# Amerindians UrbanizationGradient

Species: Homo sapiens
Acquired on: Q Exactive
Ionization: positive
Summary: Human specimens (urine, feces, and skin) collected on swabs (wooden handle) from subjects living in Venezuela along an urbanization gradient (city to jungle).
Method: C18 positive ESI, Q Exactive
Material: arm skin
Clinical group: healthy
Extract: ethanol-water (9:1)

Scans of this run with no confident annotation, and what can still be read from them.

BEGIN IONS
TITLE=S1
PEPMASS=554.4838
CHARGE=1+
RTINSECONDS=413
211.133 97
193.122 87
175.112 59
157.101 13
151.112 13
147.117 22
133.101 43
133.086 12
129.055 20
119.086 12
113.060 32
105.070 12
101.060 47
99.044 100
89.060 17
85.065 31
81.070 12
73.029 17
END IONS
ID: By mass alone: 157.101 C12H13+, 147.117 C11H15+, 119.086 C9H11+, 105.070 C8H9+, 89.060 C4H9O2+, 85.065 C5H9O+, 81.070 C6H9+, 73.029 C3H5O2+. Commonly read as 89.060 (polyethylene glycol unit), though other structures fit.

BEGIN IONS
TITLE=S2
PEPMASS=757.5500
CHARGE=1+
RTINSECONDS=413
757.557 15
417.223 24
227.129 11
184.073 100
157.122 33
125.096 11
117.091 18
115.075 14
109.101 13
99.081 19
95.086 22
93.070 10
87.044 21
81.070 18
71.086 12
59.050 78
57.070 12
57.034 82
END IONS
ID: Ranked ion formulas (unconfirmed): C41H78N2O8P+ 0.17. By mass alone: 109.101 C8H13+, 95.086 C7H11+, 93.070 C7H9+, 87.044 C4H7O2+, 81.070 C6H9+, 71.086 C5H11+, 59.050 C3H7O+, 57.070 C4H9+, 57.034 C3H5O+.

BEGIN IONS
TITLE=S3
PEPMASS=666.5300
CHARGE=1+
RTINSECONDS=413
293.176 33 C17H25O4+
227.128 100 C12H19O4+
183.102 46 C10H15O3+
167.107 44 C10H15O2+
165.091 32 C10H13O2+
151.112 32 C10H15O+
149.096 46 C10H13O+
135.117 33 C10H15+
121.102 36
109.101 51 C8H13+
109.065 33 C7H9O+
107.086 37 C8H11+
99.044 32 C5H7O2+
95.086 58 C7H11+
93.070 41 C7H9+
87.044 40 C4H7O2+
81.070 55 C6H9+
59.050 38 C3H7O+
END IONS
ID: C39H72NO7+; most likely C39H68O7 as [M+NH4]+. No structure assigned. (p = 0.83).
Structure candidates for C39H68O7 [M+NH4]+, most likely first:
0.26 Uvaricin, CCCCCCCCCCC(OC(C)=O)C1CCC(C2CCC(C(O)CCCCCCCCCCCCC3=CC(C)OC3=O)O2)O1
0.05 CCCCCCCCCCCCC=CCCC(O)C1CCC(C2CCC(CCCCCCC(O)CC3=CC(C)OC3=O)O2)OCO1
0.03 CCCCCCCCCCCCC=CCCC(O)C1CCC(C(O)CCCCCC(=O)CCCCC2CC(CC(C)=O)C(=O)O2)O1 (in silico)
0.66 not listed
